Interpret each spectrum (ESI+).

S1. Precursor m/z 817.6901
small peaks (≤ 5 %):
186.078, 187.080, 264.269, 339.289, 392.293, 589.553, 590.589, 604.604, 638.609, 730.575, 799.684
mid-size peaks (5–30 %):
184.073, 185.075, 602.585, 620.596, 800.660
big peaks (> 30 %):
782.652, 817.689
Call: Likely formula C46H89NO9 ([M+NH4]+, ion C46H93N2O9+). Retention time: 465 s.
Peaks: 184.073 C9H12O4+• | 264.269 C18H34N+ | 620.596 C40H78NO3+ | 638.609 C40H80NO4+ | 782.652 C46H88NO8+ loss of H2O + NH3 | 800.660 C46H90NO9+ loss of NH3 | 817.689 C46H93N2O9+ (precursor)

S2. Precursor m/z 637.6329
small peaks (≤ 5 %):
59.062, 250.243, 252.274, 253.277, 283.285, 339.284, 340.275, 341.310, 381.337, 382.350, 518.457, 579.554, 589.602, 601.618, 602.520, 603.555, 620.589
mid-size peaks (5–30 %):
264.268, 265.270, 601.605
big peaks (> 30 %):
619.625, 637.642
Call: Probably Cer 41:1;O2, C41H81NO3, as [M+H]+. What was isolated is the M+1 isotope of that ion. Retention time: 491 s.

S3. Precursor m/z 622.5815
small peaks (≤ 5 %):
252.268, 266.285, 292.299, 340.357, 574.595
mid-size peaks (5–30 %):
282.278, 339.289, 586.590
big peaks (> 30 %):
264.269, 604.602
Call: Composition C39H76NO4+; not identified further. Much of the strong signal is not assigned to this ion. Retention time: 508 s.

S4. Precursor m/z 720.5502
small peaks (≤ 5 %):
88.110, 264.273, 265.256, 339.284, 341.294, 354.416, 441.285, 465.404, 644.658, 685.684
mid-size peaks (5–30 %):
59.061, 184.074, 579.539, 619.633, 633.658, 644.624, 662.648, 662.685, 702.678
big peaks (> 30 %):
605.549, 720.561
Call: Ion formula probably C39H79NO8P+. Retention time: 521 s.
Peaks: 184.074 C12H10NO+ | 720.561 C39H79NO8P+ (precursor)

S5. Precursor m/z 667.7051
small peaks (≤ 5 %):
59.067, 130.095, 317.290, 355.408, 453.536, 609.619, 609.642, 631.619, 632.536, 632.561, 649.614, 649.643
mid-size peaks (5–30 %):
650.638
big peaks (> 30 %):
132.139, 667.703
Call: Ion formula probably C43H91N2O2+. This scan alone may not settle the call. Retention time: 531 s.
Ranked candidates for C43H90N2O2 [M+H]+: avridine, CCCCCCCCCCCCCCCCCCN(CCCCCCCCCCCCCCCCCC)CCCN(CCO)CCO (29%) | not listed (71%)
Peaks: 132.139 C7H18NO+ | 667.703 C43H91N2O2+ (precursor)

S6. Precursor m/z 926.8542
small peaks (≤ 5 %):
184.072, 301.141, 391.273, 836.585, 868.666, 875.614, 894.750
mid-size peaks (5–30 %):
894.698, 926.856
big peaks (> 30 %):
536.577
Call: Ion formula probably C60H112NO5+. Retention time: 532 s.
Peaks: 536.577 C36H74NO+ | 926.856 C60H112NO5+ (precursor)

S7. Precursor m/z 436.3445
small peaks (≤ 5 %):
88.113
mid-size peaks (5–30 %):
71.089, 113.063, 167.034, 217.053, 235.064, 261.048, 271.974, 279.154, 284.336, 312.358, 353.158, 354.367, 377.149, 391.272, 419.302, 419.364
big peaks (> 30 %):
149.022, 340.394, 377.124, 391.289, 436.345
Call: Ion formula probably C26H46NO4+. This scan alone may not settle the call. Retention time: 551 s.

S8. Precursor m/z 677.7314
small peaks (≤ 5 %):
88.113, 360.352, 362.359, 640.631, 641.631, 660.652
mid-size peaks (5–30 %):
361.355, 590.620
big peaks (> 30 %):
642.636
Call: Likely inorganic or metal-containing ion. Retention time: 561 s.

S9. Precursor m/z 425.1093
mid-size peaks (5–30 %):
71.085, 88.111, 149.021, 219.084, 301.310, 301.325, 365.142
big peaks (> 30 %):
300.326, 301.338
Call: Small ions: 88.111 C5H14N+, 71.085 C5H11+. No confident formula. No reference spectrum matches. Retention time: 569 s.

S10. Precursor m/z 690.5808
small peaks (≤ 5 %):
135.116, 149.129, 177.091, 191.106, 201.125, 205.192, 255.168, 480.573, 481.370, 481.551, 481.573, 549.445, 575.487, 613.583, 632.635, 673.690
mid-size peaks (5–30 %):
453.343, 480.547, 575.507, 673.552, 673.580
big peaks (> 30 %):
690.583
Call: Losses from the precursor: NH3 to 673.552. Small ions: 135.116 C10H15+. Tentative formulas, best first: C41H76N3O5+ (64% of fragment height). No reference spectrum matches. Retention time: 571 s.

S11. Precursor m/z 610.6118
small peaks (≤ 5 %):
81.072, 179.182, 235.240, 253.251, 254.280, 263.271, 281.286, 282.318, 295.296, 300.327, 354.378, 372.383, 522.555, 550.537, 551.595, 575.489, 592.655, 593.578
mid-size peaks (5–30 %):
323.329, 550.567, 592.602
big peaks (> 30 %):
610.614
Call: Probably Cer 39:0;O2, C39H79NO3, as [M+H]+. This scan alone may not settle the call. Retention time: 584 s.
Peaks: 253.251 C17H33O+ | 300.327 C19H42NO+ | 323.329 C22H43O+ | 372.383 C23H50NO2+ | 592.602 C39H78NO2+ loss of H2O | 610.614 C39H80NO3+ (precursor)

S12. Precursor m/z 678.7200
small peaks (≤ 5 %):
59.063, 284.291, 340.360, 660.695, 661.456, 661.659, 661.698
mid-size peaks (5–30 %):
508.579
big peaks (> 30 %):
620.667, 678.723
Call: Likely inorganic or metal-containing ion. Retention time: 597 s.

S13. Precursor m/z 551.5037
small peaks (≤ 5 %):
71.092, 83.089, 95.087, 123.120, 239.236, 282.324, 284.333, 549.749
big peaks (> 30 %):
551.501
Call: Composition C35H67O4+; not identified further. Retention time: 622 s.

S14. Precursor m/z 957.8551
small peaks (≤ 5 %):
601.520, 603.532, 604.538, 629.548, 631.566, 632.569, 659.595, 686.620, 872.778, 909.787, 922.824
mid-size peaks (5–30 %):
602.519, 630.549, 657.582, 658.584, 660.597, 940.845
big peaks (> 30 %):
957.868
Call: Ion formula probably C60H113N2O6+. This ion alone may not settle the call. Retention time: 650 s.
Peaks: 601.520 C39H69O4+ | 630.549 C40H72NO4+ | 631.566 C41H75O4+ | 657.582 C43H77O4+ | 872.778 C59H102NO3+ loss of CH11NO3 | 922.824 C60H108NO5+ loss of H2O + NH3 | 957.868 C60H113N2O6+ (precursor)

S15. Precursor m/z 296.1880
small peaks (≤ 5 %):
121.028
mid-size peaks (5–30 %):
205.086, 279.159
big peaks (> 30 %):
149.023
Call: Ion formula probably C16H26NO4+. This scan alone may not settle the call. Retention time: 658 s.
Ranked candidates for C16H22O4 [M+NH4]+: Dibutyl phthalate, CCCCOC(=O)c1ccccc1C(=O)OCCCC (41%) | not listed (59%)
Peaks: 149.023 C8H5O3+ | 279.159 C16H23O4+ loss of NH3

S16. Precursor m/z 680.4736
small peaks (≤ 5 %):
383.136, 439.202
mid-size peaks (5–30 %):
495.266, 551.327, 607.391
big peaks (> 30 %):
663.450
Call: Likely Tris(2,4-di-tert-butylphenyl)phosphate, CC(C)(C)c1ccc(OP(=O)(Oc2ccc(C(C)(C)C)cc2C(C)(C)C)Oc2ccc(C(C)(C)C)cc2C(C)(C)C)c(C(C)(C)C)c1 or a close isomer (C42H63O4P, [M+NH4]+). Retention time: 659 s.
Ranked candidates for C42H63O4P [M+NH4]+: Tris(2,4-di-tert-butylphenyl)phosphate, CC(C)(C)c1ccc(OP(=O)(Oc2ccc(C(C)(C)C)cc2C(C)(C)C)Oc2ccc(C(C)(C)C)cc2C(C)(C)C)c(C(C)(C)C)c1 (36%) | tris(3,5-ditert-butylphenyl) phosphate, CC(C)(C)c1cc(OP(=O)(Oc2cc(C(C)(C)C)cc(C(C)(C)C)c2)Oc2cc(C(C)(C)C)cc(C(C)(C)C)c2)cc(C(C)(C)C)c1 (4%) | not listed (60%)
Peaks: 439.202 C26H32O4P+ | 495.266 C30H40O4P+ | 551.327 C34H48O4P+ | 607.391 C38H56O4P+ loss of C4H11N | 663.450 C42H64O4P+ loss of NH3

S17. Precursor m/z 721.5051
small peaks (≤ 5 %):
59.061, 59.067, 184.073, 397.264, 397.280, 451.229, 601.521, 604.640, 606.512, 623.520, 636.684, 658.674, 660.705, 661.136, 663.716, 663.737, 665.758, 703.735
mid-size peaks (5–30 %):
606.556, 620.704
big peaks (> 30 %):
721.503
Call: Ion formula probably C44H70N2O4P+. This ion alone may not settle the call. Retention time: 683 s.

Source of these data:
Species: Mus musculus
Study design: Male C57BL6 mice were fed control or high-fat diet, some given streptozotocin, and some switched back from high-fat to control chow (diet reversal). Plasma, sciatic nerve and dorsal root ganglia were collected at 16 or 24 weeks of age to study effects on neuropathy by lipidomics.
Strain: C57BL/6
Treatment: high-fat diet, diet reversed to control
Material: sciatic nerve
Time: 24 weeks of age
Project: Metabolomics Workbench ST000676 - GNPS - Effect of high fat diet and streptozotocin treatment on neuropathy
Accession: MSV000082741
